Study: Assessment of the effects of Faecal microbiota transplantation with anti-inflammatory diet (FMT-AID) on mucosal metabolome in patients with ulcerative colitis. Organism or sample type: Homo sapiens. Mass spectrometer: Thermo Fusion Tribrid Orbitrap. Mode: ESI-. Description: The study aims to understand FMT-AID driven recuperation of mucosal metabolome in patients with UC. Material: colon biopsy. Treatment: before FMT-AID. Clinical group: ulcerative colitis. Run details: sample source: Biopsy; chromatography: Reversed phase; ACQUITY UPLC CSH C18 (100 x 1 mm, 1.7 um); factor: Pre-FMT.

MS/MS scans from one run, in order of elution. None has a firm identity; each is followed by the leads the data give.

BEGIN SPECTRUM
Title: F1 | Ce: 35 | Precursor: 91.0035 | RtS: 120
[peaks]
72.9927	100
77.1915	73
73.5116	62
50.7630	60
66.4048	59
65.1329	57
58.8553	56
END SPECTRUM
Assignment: Tentative composition C2H3O4-. This scan alone may not settle the call. Much of the strong signal is not assigned to this ion.

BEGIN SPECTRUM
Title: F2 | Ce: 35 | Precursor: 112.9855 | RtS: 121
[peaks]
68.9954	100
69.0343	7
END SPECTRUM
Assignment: [M-H]- of C2HF3O2, probably Trifluoroacetic acid, O=C(O)C(F)(F)F. Likely class: Carboxylic acids and derivatives.
Fragment ions: 68.9954 CF3-
Candidates for C2HF3O2 [M-H]-, with the chance of each: Trifluoroacetic acid, O=C(O)C(F)(F)F, p=79%; other, p=21%

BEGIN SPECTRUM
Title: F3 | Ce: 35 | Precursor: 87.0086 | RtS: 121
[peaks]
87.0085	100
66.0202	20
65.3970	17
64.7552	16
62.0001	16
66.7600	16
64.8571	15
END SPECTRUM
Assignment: Tentative composition C3H3O3-. This scan alone may not settle the call.

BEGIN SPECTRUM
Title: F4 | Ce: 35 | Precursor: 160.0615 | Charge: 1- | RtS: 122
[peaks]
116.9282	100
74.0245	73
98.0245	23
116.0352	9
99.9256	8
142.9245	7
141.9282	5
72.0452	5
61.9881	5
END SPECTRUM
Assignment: Composition C6H10NO4-; not identified further. Much of the strong signal is not assigned to this ion.

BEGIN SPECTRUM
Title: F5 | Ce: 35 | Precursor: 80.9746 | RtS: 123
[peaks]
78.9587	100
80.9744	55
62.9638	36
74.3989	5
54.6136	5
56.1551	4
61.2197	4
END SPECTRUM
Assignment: Composition H2O3P-; not identified further. Possibly formed in the source.

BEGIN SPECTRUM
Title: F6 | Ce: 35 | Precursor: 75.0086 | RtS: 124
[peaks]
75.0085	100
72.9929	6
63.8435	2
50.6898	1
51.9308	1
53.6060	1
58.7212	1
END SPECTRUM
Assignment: Tentative composition C2H3O3-.

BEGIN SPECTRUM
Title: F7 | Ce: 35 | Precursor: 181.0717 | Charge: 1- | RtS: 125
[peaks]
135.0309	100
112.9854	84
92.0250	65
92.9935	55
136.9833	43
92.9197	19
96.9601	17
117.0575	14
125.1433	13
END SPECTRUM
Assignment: Tentative composition C6H13O6-. This scan alone may not settle the call. Much of the strong signal is not assigned to this ion.

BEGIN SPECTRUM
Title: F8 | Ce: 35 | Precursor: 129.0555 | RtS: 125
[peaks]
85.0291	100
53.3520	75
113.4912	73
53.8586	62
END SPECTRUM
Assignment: Composition C6H9O3-; not identified further. This scan alone may not settle the call. The spectrum may be mixed.

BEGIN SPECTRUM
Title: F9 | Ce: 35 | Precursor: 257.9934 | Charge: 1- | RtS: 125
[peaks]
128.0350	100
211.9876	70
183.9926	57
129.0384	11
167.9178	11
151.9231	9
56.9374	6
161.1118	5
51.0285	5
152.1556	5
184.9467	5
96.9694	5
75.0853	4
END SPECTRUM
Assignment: Precursor loses CH2O2 to 211.9876, C2H2O3 to 183.9926. Candidate ion formulas, none certain: C5H10NO7P2- 0.45.

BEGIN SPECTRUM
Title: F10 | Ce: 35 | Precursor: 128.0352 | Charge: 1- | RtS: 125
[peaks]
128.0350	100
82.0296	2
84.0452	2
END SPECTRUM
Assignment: Composition C5H6NO3-; not identified further. Likely class: Carboxylic acids and derivatives.
Fragment ions: 82.0296 C4H4NO-; 84.0452 C4H6NO-; 128.0350 C5H6NO3- (precursor)

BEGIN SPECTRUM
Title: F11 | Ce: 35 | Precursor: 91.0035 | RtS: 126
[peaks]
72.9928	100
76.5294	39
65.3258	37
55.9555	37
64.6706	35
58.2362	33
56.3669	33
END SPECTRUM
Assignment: Tentative composition C2H3O4-. This scan alone may not settle the call. Much of the strong signal is not assigned to this ion.

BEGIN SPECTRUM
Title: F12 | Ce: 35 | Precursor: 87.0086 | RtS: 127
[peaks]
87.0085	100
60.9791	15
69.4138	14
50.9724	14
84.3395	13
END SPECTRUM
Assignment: Tentative composition C3H3O3-. This scan alone may not settle the call.

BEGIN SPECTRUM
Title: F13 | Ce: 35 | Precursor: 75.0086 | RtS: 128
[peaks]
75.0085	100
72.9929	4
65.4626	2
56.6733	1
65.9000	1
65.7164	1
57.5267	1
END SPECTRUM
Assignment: Composition C2H3O3-; not identified further. This scan alone may not settle the call.

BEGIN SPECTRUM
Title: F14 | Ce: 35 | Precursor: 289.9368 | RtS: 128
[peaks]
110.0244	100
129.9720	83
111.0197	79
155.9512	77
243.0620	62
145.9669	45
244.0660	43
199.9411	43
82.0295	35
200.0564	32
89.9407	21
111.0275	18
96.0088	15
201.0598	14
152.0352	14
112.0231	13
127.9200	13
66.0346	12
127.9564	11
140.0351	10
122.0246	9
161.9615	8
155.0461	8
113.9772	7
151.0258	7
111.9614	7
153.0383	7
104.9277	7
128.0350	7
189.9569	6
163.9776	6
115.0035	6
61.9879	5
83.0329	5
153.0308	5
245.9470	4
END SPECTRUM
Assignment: Reads as inorganic or metal-containing ion. This scan alone may not settle the call.

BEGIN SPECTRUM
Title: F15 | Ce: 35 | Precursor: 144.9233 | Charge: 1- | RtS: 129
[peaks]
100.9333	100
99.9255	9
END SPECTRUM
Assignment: Reads as inorganic or metal-containing ion.

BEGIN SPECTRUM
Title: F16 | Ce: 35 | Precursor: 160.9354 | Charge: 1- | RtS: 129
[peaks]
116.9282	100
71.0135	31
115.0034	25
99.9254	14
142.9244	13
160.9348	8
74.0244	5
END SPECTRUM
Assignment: Reads as iron adduct ion (FeCH3N3OS-).
